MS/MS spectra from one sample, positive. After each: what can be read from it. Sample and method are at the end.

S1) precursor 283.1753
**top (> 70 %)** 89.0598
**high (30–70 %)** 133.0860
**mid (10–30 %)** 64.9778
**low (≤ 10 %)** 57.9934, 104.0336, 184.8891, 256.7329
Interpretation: Tentatively Hexaethylene glycol, OCCOCCOCCOCCOCCOCCO (C12H26O7, [M+H]+). Class: Organooxygen compounds. It comes off at 613 s.
Annotated peaks: m/z 89.0598 C4H9O2+; m/z 133.0860 C6H13O3+
Candidates for C12H26O7 [M+H]+, with the chance of each: Hexaethylene glycol, OCCOCCOCCOCCOCCOCCO (0.64); none of these (0.36)

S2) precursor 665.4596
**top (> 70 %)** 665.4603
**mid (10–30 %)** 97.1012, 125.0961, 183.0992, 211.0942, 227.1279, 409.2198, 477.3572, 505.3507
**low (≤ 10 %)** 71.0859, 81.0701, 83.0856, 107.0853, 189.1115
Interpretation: Best ion formula, uncertain: C36H66NaO9+. It comes off at 431 s.
Annotated peaks: m/z 71.0859 C5H11+; m/z 81.0701 C6H9+; m/z 83.0856 C6H11+; m/z 97.1012 C7H13+; m/z 107.0853 C8H11+; m/z 125.0961 C8H13O+; m/z 183.0992 C8H16NaO3+; m/z 189.1115 C9H17O4+; m/z 211.0942 C9H16NaO4+; m/z 227.1279 C12H19O4+; m/z 409.2198 C20H34NaO7+; m/z 505.3507 C28H50NaO6+; m/z 665.4603 C36H66NaO9+ (precursor)

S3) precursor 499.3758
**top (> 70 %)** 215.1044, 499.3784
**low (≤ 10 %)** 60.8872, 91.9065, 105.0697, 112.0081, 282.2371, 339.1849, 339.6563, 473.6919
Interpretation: Ion C30H52NaO4+, likely [M+Na]+ of C30H52O4; structure open. It comes off at 462 s.
Annotated peaks: m/z 105.0697 C8H9+; m/z 215.1044 C12H16NaO2+; m/z 499.3784 C30H52NaO4+ (precursor)
Candidates for C30H52O4 [M+Na]+, with the chance of each: Protopanaxatriol, CC(C)=CCCC(C)(O)C1CCC2(C)C1C(O)CC1C3(C)CCC(O)C(C)(C)C3C(O)CC12C (0.30); none of these (0.70)

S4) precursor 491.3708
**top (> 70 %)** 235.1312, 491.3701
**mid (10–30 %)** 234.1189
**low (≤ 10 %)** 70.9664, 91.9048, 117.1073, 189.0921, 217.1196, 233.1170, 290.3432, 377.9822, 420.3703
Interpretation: Ion C28H52NaO5+, likely [M+Na]+ of C28H52O5; structure open. It comes off at 433 s.
Annotated peaks: m/z 189.0921 C12H13O2+; m/z 217.1196 C12H18NaO2+; m/z 235.1312 C12H20NaO3+; m/z 491.3701 C28H52NaO5+ (precursor)

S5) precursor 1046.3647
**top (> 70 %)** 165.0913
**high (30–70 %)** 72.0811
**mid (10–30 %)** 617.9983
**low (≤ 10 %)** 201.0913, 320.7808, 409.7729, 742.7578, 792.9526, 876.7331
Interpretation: Fragments with one fitting formula: 165.0913 C10H13O2+, 72.0811 C4H10N+. It comes off at 547 s.

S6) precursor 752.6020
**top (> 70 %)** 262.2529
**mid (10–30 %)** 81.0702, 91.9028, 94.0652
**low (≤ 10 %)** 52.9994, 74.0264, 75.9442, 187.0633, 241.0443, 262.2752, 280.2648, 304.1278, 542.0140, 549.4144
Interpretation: Likely the lipid HexCer 38:3;O2 (C44H81NO8, [M+H]+). It comes off at 502 s.
Annotated peaks: m/z 81.0702 C6H9+; m/z 94.0652 C6H8N+; m/z 262.2529 C18H32N+; m/z 280.2648 C18H34NO+; m/z 549.4144 C33H57O6+

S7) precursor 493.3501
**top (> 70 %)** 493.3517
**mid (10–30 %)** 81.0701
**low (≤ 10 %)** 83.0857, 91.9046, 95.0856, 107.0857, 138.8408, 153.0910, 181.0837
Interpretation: Best ion formula, uncertain: C27H50NaO6+. It comes off at 422 s.
Annotated peaks: m/z 81.0701 C6H9+; m/z 83.0857 C6H11+; m/z 95.0856 C7H11+; m/z 107.0857 C8H11+; m/z 153.0910 C9H13O2+; m/z 181.0837 C8H14NaO3+; m/z 493.3517 C27H50NaO6+ (precursor)

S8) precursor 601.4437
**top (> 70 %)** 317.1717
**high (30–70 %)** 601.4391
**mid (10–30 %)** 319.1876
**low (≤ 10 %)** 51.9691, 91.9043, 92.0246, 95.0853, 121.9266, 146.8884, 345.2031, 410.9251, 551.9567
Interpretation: Best ion formula, uncertain: C35H62NaO6+. This ion alone may not settle the call. It comes off at 452 s.
Annotated peaks: m/z 95.0853 C7H11+; m/z 317.1717 C17H26NaO4+; m/z 319.1876 C17H28NaO4+; m/z 345.2031 C19H30NaO4+; m/z 601.4391 C35H62NaO6+ (precursor)

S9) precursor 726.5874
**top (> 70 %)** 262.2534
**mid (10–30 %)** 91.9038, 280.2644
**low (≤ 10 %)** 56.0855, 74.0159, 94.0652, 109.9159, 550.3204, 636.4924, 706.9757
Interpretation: A weak lead: HexCer 36:2;O2, C42H79NO8, [M+H]+. It comes off at 483 s.
Annotated peaks: m/z 94.0652 C6H8N+; m/z 262.2534 C18H32N+; m/z 280.2644 C18H34NO+

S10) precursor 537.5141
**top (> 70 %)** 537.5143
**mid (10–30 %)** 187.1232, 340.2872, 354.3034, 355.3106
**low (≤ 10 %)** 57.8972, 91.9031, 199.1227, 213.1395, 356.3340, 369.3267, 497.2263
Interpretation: Best ion formula, uncertain: C37H65N2+. It comes off at 501 s.
Annotated peaks: m/z 187.1232 C12H15N2+; m/z 199.1227 C13H15N2+; m/z 213.1395 C14H17N2+; m/z 340.2872 C23H36N2+•; m/z 354.3034 C24H38N2+•; m/z 355.3106 C24H39N2+; m/z 369.3267 C25H41N2+; m/z 537.5143 C37H65N2+ (precursor)
Candidates for C37H65N2 [M]+, with the chance of each: 2-pentadecyl-1-phenyl-3-tridecylimidazol-3-ium, CCCCCCCCCCCCCCCc1n(-c2ccccc2)cc[n+]1CCCCCCCCCCCCC (0.11); 2-benzyl-1-tetradecyl-3-tridecylimidazol-3-ium, CCCCCCCCCCCCCCn1cc[n+](CCCCCCCCCCCCC)c1Cc1ccccc1 (0.03); none of these (0.86)

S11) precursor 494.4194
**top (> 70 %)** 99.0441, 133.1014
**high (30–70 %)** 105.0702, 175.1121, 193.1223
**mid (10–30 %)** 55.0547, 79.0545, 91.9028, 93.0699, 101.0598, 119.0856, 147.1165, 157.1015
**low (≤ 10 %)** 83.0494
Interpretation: Ion C30H56NO4+, likely [M+NH4]+ of C30H52O4; structure open. It comes off at 463 s.
Annotated peaks: m/z 55.0547 C4H7+; m/z 79.0545 C6H7+; m/z 83.0494 C5H7O+; m/z 93.0699 C7H9+; m/z 99.0441 C5H7O2+; m/z 101.0598 C5H9O2+; m/z 105.0702 C8H9+; m/z 119.0856 C9H11+; m/z 133.1014 C10H13+; m/z 147.1165 C11H15+; m/z 157.1015 C12H13+; m/z 175.1121 C12H15O+; m/z 193.1223 C12H17O2+

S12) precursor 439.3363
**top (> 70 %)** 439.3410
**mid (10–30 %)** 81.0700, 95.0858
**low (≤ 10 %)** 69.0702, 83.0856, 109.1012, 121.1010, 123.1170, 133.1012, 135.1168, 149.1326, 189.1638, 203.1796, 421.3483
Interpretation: Tentative formulas, best first: C33H43+ 0.76. If C33H43+: fragment formulas: 203.1796 C15H23+, 189.1638 C14H21+, 149.1326 C11H17+, 135.1168 C10H15+, 133.1012 C10H13+, 123.1170 C9H15+, 121.1010 C9H13+, 109.1012 C8H13+, 95.0858 C7H11+, 83.0856 C6H11+, 81.0700 C6H9+, 69.0702 C5H9+. It comes off at 409 s.

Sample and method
Organism: Homo sapiens
Acquired on: Q Exactive
Preparation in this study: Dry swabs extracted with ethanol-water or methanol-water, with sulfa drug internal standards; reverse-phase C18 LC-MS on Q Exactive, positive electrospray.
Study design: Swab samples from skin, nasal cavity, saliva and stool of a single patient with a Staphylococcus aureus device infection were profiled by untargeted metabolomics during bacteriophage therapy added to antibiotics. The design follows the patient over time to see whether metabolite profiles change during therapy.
Sample metadata: treatment: bacteriophage therapy with antibiotics; clinical group: Staphylococcus aureus device infection; material: feces swab; extract: ethanol-water (9:1); method: C18 reverse phase, positive ESI, Q Exactive; time: day 14
Title: Bacteriophage
